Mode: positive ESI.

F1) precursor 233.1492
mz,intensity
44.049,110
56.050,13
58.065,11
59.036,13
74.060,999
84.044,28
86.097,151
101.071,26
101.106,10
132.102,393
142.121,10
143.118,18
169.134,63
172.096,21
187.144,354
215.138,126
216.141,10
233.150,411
Likely formula C10H20N2O4 ([M+H]+, ion C10H21N2O4+). Likely class: Carboxylic acids and derivatives. RT 95 s.
Chance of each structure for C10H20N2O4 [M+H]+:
Threonylleucine, CC(C)CC(NC(=O)C(N)C(C)O)C(=O)O, p=0.30
Thr-Ile, CCC(C)C(NC(=O)C(N)C(C)O)C(=O)O, p=0.10
something else, p=0.60
Peak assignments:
233.150 C10H21N2O4+ precursor
215.138 C10H19N2O3+ (H2O lost)
187.144 C9H19N2O2+ (CH2O2 lost)
169.134 C9H17N2O+ (CH2O2 + H2O lost)
132.102 C6H14NO2+
86.097 C5H12N+
74.060 C3H8NO+
44.049 C2H6N+

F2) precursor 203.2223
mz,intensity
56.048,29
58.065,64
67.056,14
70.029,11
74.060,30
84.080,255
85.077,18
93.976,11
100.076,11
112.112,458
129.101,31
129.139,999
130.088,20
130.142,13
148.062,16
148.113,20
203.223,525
[M+H]+ of C10H26N4, probably Spermine, NCCCNCCCCNCCCN. Likely class: Organonitrogen compounds. This scan alone may not settle the call. RT 56 s.
Chance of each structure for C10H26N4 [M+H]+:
Spermine, NCCCNCCCCNCCCN, p=0.87
something else, p=0.13
Peak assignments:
203.223 C10H27N4+ precursor
129.139 C7H17N2+ (*CCCCNCCCN)
84.080 C5H10N+
58.065 C3H8N+

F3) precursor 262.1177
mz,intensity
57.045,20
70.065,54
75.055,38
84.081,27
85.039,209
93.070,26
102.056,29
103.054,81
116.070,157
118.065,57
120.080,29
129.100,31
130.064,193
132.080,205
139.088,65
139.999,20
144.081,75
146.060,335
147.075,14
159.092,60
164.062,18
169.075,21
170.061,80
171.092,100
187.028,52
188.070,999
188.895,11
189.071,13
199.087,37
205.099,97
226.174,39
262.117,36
[M+H]+ of C13H15N3O3; a weak lead is Glycyl-tryptophan, NCC(=O)NC(Cc1c[nH]c2ccccc12)C(=O)O or something close to it. Likely class: Carboxylic acids and derivatives. RT 139 s.
Chance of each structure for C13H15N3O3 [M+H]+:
Glycyl-tryptophan, NCC(=O)NC(Cc1c[nH]c2ccccc12)C(=O)O, p=0.64
something else, p=0.36
Peak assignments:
262.117 C13H16N3O3+ precursor
188.070 C11H10NO2+ (C2H6N2O lost)
171.092 C11H11N2+ (C2H5NO3 lost)
170.061 C11H8NO+ (C2H8N2O2 lost)
159.092 C10H11N2+
146.060 C9H8NO+
144.081 C10H10N+
132.080 C9H10N+
130.064 C9H8N+
118.065 C8H8N+
116.070 C5H10NO2+
103.054 C8H7+
85.039 C3H5N2O+
70.065 C4H8N+

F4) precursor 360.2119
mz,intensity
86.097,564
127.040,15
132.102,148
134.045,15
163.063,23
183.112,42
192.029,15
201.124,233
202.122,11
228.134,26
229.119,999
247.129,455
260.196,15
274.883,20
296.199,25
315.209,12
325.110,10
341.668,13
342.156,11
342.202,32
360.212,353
[M+H]+ of C16H29N3O6; a weak lead is Leu-Asp-Ile, CCC(C)C(NC(=O)C(CC(=O)O)NC(=O)C(N)CC(C)C)C(=O)O or something close to it. RT 153 s.
Chance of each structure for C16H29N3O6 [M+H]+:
Ile-Asp-Ile, CCC(C)C(N)C(=O)NC(CC(=O)O)C(=O)NC(C(=O)O)C(C)CC, p=0.13
Leu-Asp-Ile, CCC(C)C(NC(=O)C(CC(=O)O)NC(=O)C(N)CC(C)C)C(=O)O, p=0.08
Ile-Asp-Leu, CCC(C)C(N)C(=O)NC(CC(=O)O)C(=O)NC(CC(C)C)C(=O)O, p=0.06
Leu-Asp-Leu, CC(C)CC(N)C(=O)NC(CC(=O)O)C(=O)NC(CC(C)C)C(=O)O, p=0.06
something else, p=0.67
Peak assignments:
360.212 C16H30N3O6+ precursor
247.129 C10H19N2O5+
229.119 C10H17N2O4+
201.124 C9H17N2O3+
183.112 C9H15N2O2+
132.102 C6H14NO2+
86.097 C5H12N+

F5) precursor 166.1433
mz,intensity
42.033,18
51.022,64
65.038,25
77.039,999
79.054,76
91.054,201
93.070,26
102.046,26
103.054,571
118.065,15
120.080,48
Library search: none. No formula scored well. RT 94 s.

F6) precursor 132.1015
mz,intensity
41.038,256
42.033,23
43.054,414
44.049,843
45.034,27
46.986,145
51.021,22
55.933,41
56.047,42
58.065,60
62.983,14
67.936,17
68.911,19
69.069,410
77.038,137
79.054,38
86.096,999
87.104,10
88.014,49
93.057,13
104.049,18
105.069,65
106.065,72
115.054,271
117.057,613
Likely Leucine, CC(C)CC(N)C(=O)O or a close isomer (C6H13NO2, [M+H]+). Likely class: Carboxylic acids and derivatives. RT 124 s.
Chance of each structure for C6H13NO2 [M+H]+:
Leucine, CC(C)CC(N)C(=O)O, p=0.74
something else, p=0.26
Peak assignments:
86.096 C5H12N+ (CH2O2 lost)
69.069 C5H9+ (CH5NO2 lost)
58.065 C3H8N+ (C3H6O2 lost)
44.049 C2H6N+ (C4H8O2 lost)
43.054 C3H7+ (C3H7NO2 lost)
41.038 C3H5+ (C3H9NO2 lost)

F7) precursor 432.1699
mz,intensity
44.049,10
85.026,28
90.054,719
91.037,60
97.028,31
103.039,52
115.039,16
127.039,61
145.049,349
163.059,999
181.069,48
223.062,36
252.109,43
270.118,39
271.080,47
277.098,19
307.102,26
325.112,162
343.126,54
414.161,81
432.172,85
Ion formula probably C15H30NO13+. RT 64 s.
Peak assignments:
432.172 C15H30NO13+ precursor
414.161 C15H28NO12+ (H2O lost)
325.112 C12H21O10+
271.080 C12H15O7+
163.059 C6H11O5+
145.049 C6H9O4+
127.039 C6H7O3+
103.039 C4H7O3+

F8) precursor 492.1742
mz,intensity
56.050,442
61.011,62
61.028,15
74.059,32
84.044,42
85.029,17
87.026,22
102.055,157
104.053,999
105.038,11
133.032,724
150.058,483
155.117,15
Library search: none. No formula scored well. By mass alone: 102.055 C4H8NO2+, 56.050 C3H6N+. RT 72 s.

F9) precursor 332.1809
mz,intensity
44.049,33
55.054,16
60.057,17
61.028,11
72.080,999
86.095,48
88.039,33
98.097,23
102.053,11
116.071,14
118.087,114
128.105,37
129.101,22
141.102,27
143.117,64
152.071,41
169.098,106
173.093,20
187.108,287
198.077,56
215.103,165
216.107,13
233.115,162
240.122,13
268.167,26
[M+H]+ of C14H25N3O6; a weak lead is Val-Asp-Val, CC(C)C(N)C(=O)NC(CC(=O)O)C(=O)NC(C(=O)O)C(C)C or something close to it. RT 107 s.
Chance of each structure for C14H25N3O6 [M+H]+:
Val-Asp-Val, CC(C)C(N)C(=O)NC(CC(=O)O)C(=O)NC(C(=O)O)C(C)C, p=0.61
something else, p=0.39
Peak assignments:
233.115 C12H15N3O2+•
215.103 C9H15N2O4+
198.077 C9H12NO4+
187.108 C8H15N2O3+
169.098 C8H13N2O2+
152.071 C8H10NO2+
118.087 C5H12NO2+
72.080 C4H10N+

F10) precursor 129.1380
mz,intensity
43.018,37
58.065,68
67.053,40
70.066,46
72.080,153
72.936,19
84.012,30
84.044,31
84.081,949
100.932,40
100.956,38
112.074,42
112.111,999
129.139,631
The ion is C7H17N2+. Likely class: Organonitrogen compounds. This scan alone may not settle the call. RT 55 s.
Chance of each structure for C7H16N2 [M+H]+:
3-pyrrolidin-1-ylpropan-1-amine, NCCCN1CCCC1, p=0.34
something else, p=0.66
Peak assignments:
129.139 C7H17N2+ precursor
112.111 C7H14N+ (NH3 lost)
84.081 C5H10N+ (C2H7N lost)
72.080 C4H10N+ (C3H7N lost)
58.065 C3H8N+ (C4H9N lost)

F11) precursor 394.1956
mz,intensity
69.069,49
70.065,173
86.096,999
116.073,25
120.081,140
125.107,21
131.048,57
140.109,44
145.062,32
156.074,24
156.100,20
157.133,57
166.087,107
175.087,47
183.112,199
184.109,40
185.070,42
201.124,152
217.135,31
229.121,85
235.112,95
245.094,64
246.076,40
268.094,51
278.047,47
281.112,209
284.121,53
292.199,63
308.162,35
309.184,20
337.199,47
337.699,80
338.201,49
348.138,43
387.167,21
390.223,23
Likely formula C19H27N3O6 ([M+H]+, ion C19H28N3O6+). RT 168 s.
Chance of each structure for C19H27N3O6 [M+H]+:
Ile-Asp-Phe, CCC(C)C(N)C(=O)NC(CC(=O)O)C(=O)NC(Cc1ccccc1)C(=O)O, p=0.30
Leu-Asp-Phe, CC(C)CC(N)C(=O)NC(CC(=O)O)C(=O)NC(Cc1ccccc1)C(=O)O, p=0.12
something else, p=0.58
Peak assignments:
281.112 C13H17N2O5+
268.094 C11H14N3O5+
235.112 C17H15O+
201.124 C9H17N2O3+
185.070 C11H9N2O+
183.112 C9H15N2O2+
175.087 C10H11N2O+
166.087 C9H12NO2+
157.133 C8H17N2O+
120.081 C8H10N+
86.096 C5H12N+
70.065 C4H8N+

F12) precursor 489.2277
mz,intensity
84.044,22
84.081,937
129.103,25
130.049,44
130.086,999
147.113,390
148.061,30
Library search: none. Formula candidates: C18H37N2O13+ (score 0.38, explains 100%). By mass alone: 147.113 C6H15N2O2+, 84.081 C5H10N+. Possible markers: 84.081 (lysine or pipecolate immonium). RT 61 s.

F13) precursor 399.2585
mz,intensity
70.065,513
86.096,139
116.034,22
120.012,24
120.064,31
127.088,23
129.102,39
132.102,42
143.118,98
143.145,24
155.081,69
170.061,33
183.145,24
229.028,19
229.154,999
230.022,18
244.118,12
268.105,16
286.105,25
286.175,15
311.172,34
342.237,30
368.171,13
[M+H]+ of C19H34N4O5; a weak lead is CCC(C)C(NC(=O)C1CCCN1C(=O)C(NC(=O)C(C)N)C(C)C)C(=O)O or something close to it. RT 168 s.
Chance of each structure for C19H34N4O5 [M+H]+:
CCC(C)C(NC(=O)C1CCCN1C(=O)C(NC(=O)C(C)N)C(C)C)C(=O)O, p=0.36
CC(C)CC(NC(=O)C1CCCN1C(=O)C(NC(=O)C(C)N)C(C)C)C(=O)O (in silico), p=0.03
something else, p=0.61
Peak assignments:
229.154 C11H21N2O3+
155.081 C7H11N2O2+
143.118 C7H15N2O+
132.102 C6H14NO2+
86.096 C5H12N+
70.065 C4H8N+

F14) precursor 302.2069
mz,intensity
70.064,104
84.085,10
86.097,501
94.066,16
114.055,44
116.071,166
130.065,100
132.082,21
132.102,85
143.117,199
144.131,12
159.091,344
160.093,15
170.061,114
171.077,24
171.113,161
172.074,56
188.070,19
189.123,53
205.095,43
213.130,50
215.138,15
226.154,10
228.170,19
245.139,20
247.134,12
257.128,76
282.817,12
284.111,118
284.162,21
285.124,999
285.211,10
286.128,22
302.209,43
Likely formula C14H27N3O4 ([M+H]+, ion C14H28N3O4+). RT 155 s.
Peak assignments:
302.209 C14H28N3O4+ precursor
189.123 C8H17N2O3+
171.113 C8H15N2O2+
159.091 C10H11N2+
143.117 C7H15N2O+
132.102 C6H14NO2+
130.065 C9H8N+
116.071 C5H10NO2+
114.055 C5H8NO2+
86.097 C5H12N+
70.064 C4H8N+

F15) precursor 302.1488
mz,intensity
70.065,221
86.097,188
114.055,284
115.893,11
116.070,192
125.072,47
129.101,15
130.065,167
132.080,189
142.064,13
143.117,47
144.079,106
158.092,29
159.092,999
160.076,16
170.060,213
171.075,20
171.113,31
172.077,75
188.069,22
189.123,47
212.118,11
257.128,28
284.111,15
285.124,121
Likely trp-pro, NC(Cc1c[nH]c2ccccc12)C(=O)N1CCCC1C(=O)O or a close isomer (C16H19N3O3, [M+H]+). Likely class: Carboxylic acids and derivatives. RT 157 s.
Chance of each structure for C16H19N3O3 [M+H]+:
trp-pro, NC(Cc1c[nH]c2ccccc12)C(=O)N1CCCC1C(=O)O, p=0.78
something else, p=0.22
Peak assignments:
285.124 C16H17N2O3+ (NH3 lost)
170.060 C11H8NO+
159.092 C10H11N2+
132.080 C9H10N+
130.065 C9H8N+
125.072 C6H9N2O+
116.070 C5H10NO2+
114.055 C5H8NO2+
86.097 C5H12N+
70.065 C4H8N+

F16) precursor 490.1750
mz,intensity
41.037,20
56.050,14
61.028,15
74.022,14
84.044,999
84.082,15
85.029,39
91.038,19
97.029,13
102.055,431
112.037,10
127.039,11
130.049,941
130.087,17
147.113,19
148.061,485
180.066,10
Probably not a sample metabolite as such: magnesium adduct ion, MgC17H30N4O11+. RT 69 s.

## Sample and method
Source: Penicillium atrosanguineum
MS platform: 6545 Q-TOF LC/MS
Preparation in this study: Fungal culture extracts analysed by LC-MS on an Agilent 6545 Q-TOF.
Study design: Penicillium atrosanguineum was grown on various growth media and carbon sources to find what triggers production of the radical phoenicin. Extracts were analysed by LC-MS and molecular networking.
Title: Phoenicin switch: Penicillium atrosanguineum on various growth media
